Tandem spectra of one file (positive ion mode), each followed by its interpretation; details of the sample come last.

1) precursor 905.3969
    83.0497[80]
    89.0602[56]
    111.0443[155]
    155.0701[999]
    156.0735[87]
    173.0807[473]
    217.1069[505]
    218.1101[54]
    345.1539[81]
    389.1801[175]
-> Small ions: 155.0701 C8H11O3+, 111.0443 C6H7O2+, 89.0602 C4H9O2+, 83.0497 C5H7O+. Formula: undetermined. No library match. Retention time: 283 s.

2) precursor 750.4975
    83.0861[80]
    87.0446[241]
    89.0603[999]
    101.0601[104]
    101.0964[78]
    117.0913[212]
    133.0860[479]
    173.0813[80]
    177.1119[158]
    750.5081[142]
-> Small ions: 173.0813 C8H13O4+, 117.0913 C6H13O2+, 101.0964 C6H13O+, 101.0601 C5H9O2+, 89.0603 C4H9O2+, 87.0446 C4H7O2+, 83.0861 C6H11+. Commonly read as 89.0603 (polyethylene glycol unit), though other structures fit. Formula: undetermined. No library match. Retention time: 284 s.

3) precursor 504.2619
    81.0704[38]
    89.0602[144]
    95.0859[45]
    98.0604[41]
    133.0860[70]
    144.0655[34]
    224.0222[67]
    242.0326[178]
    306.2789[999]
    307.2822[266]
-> Ion formula probably C24H42NO8S+. Retention time: 286 s.
Candidates, with the chance of each: CCCCCCCCCCCCCC=CC=CC(=O)NCCOC(=O)CC(C(=O)O)S(=O)(=O)O as [M+H]+ (0.20) | CCCCCCC(O)CC=CCCCCCCCC(=O)NCCOC(=O)C(CC(=O)O)S(=O)(=O)O as [M+H-H2O]+ (0.03) | other (0.77)
Peak formulas, by exact mass: 89.0602 C4H9O2+ | 95.0859 C7H11+ | 98.0604 C5H8NO+ | 224.0222 C6H10NO6S+ | 242.0326 C6H12NO7S+ | 306.2789 C20H36NO+

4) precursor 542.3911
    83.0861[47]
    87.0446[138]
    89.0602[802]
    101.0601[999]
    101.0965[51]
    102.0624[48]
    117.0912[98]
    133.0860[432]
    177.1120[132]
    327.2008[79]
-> Ion formula probably C26H56NO10+. Retention time: 287 s.
Peak formulas, by exact mass: 83.0861 C6H11+ | 87.0446 C4H7O2+ | 89.0602 C4H9O2+ | 101.0601 C5H9O2+ | 101.0965 C6H13O+ | 117.0912 C6H13O2+ | 327.2008 C14H31O8+

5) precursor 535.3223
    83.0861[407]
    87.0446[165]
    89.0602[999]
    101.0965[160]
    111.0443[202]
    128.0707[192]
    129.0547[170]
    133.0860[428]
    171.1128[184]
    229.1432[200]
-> Small ions: 171.1128 C8H15N2O2+, 129.0547 C6H9O3+, 128.0707 C6H10NO2+, 111.0443 C6H7O2+, 101.0965 C6H13O+, 89.0602 C4H9O2+, 87.0446 C4H7O2+, 83.0861 C6H11+. Commonly read as 89.0602 (polyethylene glycol unit), though other structures fit. Tentative formulas, best first: C25H47N2O10+ (89% of fragment height). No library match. Retention time: 287 s.

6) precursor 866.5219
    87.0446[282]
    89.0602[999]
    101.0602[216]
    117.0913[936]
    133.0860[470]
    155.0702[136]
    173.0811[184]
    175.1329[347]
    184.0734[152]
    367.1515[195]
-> Small ions: 173.0811 C8H13O4+, 155.0702 C8H11O3+, 117.0913 C6H13O2+, 101.0602 C5H9O2+, 89.0602 C4H9O2+, 87.0446 C4H7O2+. Commonly read as 89.0602 (polyethylene glycol unit), though other structures fit. Formula: undetermined. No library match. Retention time: 288 s.

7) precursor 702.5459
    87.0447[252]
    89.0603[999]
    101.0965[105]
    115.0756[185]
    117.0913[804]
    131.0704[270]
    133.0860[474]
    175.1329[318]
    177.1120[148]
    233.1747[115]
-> Small ions: 131.0704 C6H11O3+, 117.0913 C6H13O2+, 115.0756 C6H11O2+, 101.0965 C6H13O+, 89.0603 C4H9O2+, 87.0447 C4H7O2+. Commonly read as 89.0603 (polyethylene glycol unit), though other structures fit. Formula: undetermined. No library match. Retention time: 290 s.

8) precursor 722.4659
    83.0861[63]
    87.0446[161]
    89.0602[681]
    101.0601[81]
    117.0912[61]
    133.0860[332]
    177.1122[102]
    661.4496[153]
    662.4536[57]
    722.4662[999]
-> Small ions: 117.0912 C6H13O2+, 101.0601 C5H9O2+, 89.0602 C4H9O2+, 87.0446 C4H7O2+, 83.0861 C6H11+. Commonly read as 89.0602 (polyethylene glycol unit), though other structures fit. Formula: undetermined. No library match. Retention time: 290 s.

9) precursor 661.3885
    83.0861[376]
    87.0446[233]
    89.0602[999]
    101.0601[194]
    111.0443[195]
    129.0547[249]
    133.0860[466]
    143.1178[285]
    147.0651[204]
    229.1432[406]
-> Small ions: 143.1178 C7H15N2O+, 129.0547 C6H9O3+, 111.0443 C6H7O2+, 101.0601 C5H9O2+, 89.0602 C4H9O2+, 87.0446 C4H7O2+, 83.0861 C6H11+. Commonly read as 89.0602 (polyethylene glycol unit), though other structures fit. Formula: undetermined. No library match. Retention time: 290 s.

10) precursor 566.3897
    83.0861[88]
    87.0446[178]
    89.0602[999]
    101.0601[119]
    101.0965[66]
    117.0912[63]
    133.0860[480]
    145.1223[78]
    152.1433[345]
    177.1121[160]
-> Likely formula C28H55NO10 ([M+H]+, ion C28H56NO10+). Retention time: 291 s.
Candidates, with the chance of each: C1CCC2OCCOCCOCCOCCOC3CCCCC3OCCOCCOCCOCCOC2C1 as [M+NH4]+ (0.18) | CC(C)CCOCCOCCOCCOCCOCCOCCOCCOCCC(=O)NCCC(=O)C(C)C as [M+H]+ (0.04) | other (0.78)
Peak formulas, by exact mass: 83.0861 C6H11+ | 87.0446 C4H7O2+ | 89.0602 C4H9O2+ | 101.0601 C5H9O2+ | 101.0965 C6H13O+ | 117.0912 C6H13O2+ | 145.1223 C8H17O2+ | 152.1433 C10H18N+

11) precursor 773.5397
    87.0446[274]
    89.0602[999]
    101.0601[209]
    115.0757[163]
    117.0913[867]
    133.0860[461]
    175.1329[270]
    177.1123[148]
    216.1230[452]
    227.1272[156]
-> Small ions: 117.0913 C6H13O2+, 115.0757 C6H11O2+, 101.0601 C5H9O2+, 89.0602 C4H9O2+, 87.0446 C4H7O2+. Commonly read as 89.0602 (polyethylene glycol unit), though other structures fit. Formula: undetermined. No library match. Retention time: 292 s.

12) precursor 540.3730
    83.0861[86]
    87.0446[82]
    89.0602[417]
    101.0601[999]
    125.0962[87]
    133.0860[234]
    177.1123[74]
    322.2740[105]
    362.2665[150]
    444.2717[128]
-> Tentative formulas, best first: C26H54NO10+ (92% of fragment height). If right, neutral C26H50O10, [M+NH4]+. Under C26H54NO10+: fragments: 125.0962 C8H13O+, 101.0601 C5H9O2+, 89.0602 C4H9O2+, 87.0446 C4H7O2+, 83.0861 C6H11+. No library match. Retention time: 293 s.

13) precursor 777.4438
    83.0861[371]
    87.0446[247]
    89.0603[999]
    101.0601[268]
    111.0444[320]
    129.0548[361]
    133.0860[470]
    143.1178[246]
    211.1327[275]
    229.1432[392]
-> Small ions: 143.1178 C7H15N2O+, 129.0548 C6H9O3+, 111.0444 C6H7O2+, 101.0601 C5H9O2+, 89.0603 C4H9O2+, 87.0446 C4H7O2+, 83.0861 C6H11+. Commonly read as 89.0603 (polyethylene glycol unit), though other structures fit. Formula: undetermined. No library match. Retention time: 295 s.

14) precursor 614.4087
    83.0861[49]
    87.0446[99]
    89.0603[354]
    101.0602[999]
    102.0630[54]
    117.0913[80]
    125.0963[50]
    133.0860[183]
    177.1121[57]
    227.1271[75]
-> Small ions: 117.0913 C6H13O2+, 101.0602 C5H9O2+, 89.0603 C4H9O2+, 87.0446 C4H7O2+. Commonly read as 89.0603 (polyethylene glycol unit), though other structures fit. Formula: undetermined. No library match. Retention time: 295 s.

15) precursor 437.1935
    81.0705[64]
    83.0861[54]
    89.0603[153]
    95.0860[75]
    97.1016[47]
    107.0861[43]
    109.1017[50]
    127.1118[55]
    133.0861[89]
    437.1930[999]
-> Likely formula C21H34O7 ([M+K]+, ion C21H34KO7+). A better scan would help confirm this. Retention time: 295 s.
Peak formulas, by exact mass: 81.0705 C6H9+ | 83.0861 C6H11+ | 89.0603 C4H9O2+ | 95.0860 C7H11+ | 97.1016 C7H13+ | 107.0861 C8H11+ | 109.1017 C8H13+ | 127.1118 C8H15O+ | 437.1930 precursor

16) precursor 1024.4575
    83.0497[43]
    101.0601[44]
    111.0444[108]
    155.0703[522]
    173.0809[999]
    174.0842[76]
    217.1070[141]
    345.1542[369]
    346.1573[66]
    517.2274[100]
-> Small ions: 155.0703 C8H11O3+, 111.0444 C6H7O2+. Formula: undetermined. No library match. Retention time: 295 s.

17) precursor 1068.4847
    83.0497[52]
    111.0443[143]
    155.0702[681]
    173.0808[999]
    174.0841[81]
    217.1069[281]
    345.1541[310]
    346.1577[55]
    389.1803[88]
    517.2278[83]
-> Small ions: 155.0702 C8H11O3+, 111.0443 C6H7O2+, 83.0497 C5H7O+. Formula: undetermined. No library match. Retention time: 296 s.

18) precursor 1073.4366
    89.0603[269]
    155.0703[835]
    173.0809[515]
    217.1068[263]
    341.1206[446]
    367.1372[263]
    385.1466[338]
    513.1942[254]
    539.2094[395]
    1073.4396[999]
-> Small ions: 155.0703 C8H11O3+, 89.0603 C4H9O2+. Commonly read as 89.0603 (polyethylene glycol unit), though other structures fit. Formula: undetermined. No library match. Retention time: 296 s.

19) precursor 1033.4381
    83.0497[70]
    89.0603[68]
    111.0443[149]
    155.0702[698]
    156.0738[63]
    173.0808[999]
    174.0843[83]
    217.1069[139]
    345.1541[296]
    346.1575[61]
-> Small ions: 155.0702 C8H11O3+, 111.0443 C6H7O2+, 89.0603 C4H9O2+, 83.0497 C5H7O+. Formula: undetermined. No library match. Retention time: 297 s.

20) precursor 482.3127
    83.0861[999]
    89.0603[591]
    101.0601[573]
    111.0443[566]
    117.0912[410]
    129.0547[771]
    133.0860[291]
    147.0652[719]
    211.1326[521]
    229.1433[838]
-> Ion formula probably C26H44NO7+. Retention time: 298 s.
Peak formulas, by exact mass: 83.0861 C6H11+ | 101.0601 C5H9O2+ | 111.0443 C6H7O2+ | 117.0912 C6H13O2+ | 129.0547 C6H9O3+ | 147.0652 C6H11O4+ | 211.1326 C12H19O3+ | 229.1433 C12H21O4+

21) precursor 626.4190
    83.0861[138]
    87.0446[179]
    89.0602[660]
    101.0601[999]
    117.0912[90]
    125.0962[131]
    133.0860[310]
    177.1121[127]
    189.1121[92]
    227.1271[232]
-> Small ions: 125.0962 C8H13O+, 117.0912 C6H13O2+, 101.0601 C5H9O2+, 89.0602 C4H9O2+, 87.0446 C4H7O2+, 83.0861 C6H11+. Commonly read as 89.0602 (polyethylene glycol unit), though other structures fit. Formula: undetermined. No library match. Retention time: 298 s.

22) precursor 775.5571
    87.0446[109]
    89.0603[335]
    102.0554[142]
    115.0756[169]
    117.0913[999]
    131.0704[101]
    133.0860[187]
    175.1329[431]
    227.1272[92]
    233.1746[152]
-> Small ions: 131.0704 C6H11O3+, 117.0913 C6H13O2+, 115.0756 C6H11O2+, 102.0554 C4H8NO2+, 89.0603 C4H9O2+, 87.0446 C4H7O2+. Commonly read as 89.0603 (polyethylene glycol unit), though other structures fit. Formula: undetermined. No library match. Retention time: 300 s.

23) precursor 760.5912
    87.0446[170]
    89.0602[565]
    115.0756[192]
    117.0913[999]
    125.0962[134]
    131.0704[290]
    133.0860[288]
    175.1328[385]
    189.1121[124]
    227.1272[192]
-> Small ions: 131.0704 C6H11O3+, 125.0962 C8H13O+, 117.0913 C6H13O2+, 115.0756 C6H11O2+, 89.0602 C4H9O2+, 87.0446 C4H7O2+. Commonly read as 89.0602 (polyethylene glycol unit), though other structures fit. Formula: undetermined. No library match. Retention time: 300 s.

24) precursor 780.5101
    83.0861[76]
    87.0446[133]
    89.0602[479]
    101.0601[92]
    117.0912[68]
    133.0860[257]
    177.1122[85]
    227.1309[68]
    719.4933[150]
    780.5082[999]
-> Small ions: 117.0912 C6H13O2+, 101.0601 C5H9O2+, 89.0602 C4H9O2+, 87.0446 C4H7O2+, 83.0861 C6H11+. Commonly read as 89.0602 (polyethylene glycol unit), though other structures fit. Formula: undetermined. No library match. Retention time: 300 s.

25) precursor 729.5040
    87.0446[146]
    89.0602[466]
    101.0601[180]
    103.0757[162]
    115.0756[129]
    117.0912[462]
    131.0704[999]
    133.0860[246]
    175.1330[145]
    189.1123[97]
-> Small ions: 131.0704 C6H11O3+, 117.0912 C6H13O2+, 115.0756 C6H11O2+, 103.0757 C5H11O2+, 101.0601 C5H9O2+, 89.0602 C4H9O2+, 87.0446 C4H7O2+. Commonly read as 89.0602 (polyethylene glycol unit), though other structures fit. Formula: undetermined. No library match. Retention time: 301 s.

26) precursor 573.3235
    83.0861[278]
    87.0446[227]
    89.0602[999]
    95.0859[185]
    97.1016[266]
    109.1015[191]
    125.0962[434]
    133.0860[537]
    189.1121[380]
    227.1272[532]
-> Small ions: 125.0962 C8H13O+, 109.1015 C8H13+, 97.1016 C7H13+, 95.0859 C7H11+, 89.0602 C4H9O2+, 87.0446 C4H7O2+, 83.0861 C6H11+. Commonly read as 89.0602 (polyethylene glycol unit), though other structures fit. Formula: undetermined. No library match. Retention time: 301 s.

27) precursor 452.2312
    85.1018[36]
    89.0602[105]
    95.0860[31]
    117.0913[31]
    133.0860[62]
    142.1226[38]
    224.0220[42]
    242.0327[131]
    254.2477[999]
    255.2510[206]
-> Ion formula probably C20H38NO8S+. Retention time: 303 s.
Candidates for C20H37NO8S [M+H]+, with the chance of each: 4-oxo-2-sulfo-4-[2-(tetradecanoylamino)ethoxy]butanoic acid, CCCCCCCCCCCCCC(O)=NCCOC(=O)CC(C(=O)O)S(=O)(=O)O (0.19) | other (0.81)
Peak formulas, by exact mass: 89.0602 C4H9O2+ | 224.0220 C6H10NO6S+ | 242.0327 C6H12NO7S+ | 254.2477 C16H32NO+

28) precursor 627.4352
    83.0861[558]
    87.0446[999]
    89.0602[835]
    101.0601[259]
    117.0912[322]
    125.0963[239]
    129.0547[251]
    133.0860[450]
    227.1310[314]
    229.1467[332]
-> Small ions: 129.0547 C6H9O3+, 125.0963 C8H13O+, 117.0912 C6H13O2+, 101.0601 C5H9O2+, 89.0602 C4H9O2+, 87.0446 C4H7O2+, 83.0861 C6H11+. Commonly read as 89.0602 (polyethylene glycol unit), though other structures fit. Formula: undetermined. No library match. Retention time: 304 s.

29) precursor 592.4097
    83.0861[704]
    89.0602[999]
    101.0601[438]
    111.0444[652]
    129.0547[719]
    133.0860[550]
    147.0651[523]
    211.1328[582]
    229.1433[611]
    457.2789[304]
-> Small ions: 129.0547 C6H9O3+, 111.0444 C6H7O2+, 101.0601 C5H9O2+, 89.0602 C4H9O2+, 83.0861 C6H11+. Commonly read as 89.0602 (polyethylene glycol unit), though other structures fit. Formula: undetermined. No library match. Retention time: 305 s.

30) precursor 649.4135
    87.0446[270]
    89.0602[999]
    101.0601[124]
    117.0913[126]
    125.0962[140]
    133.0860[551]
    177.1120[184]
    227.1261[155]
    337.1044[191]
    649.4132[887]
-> Small ions: 125.0962 C8H13O+, 117.0913 C6H13O2+, 101.0601 C5H9O2+, 89.0602 C4H9O2+, 87.0446 C4H7O2+. Commonly read as 89.0602 (polyethylene glycol unit), though other structures fit. Tentative formulas, best first: C31H62NaO12+ (93% of fragment height). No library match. Retention time: 305 s.

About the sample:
Sample origin: Homo sapiens
MS platform: Q Exactive
Preparation in this study: Swab extracts analysed by LC-MS/MS on a Q Exactive.
Study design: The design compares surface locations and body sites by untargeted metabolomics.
Area: left
Material: skin swab
Title: MS Human habitat Group 3
Tags: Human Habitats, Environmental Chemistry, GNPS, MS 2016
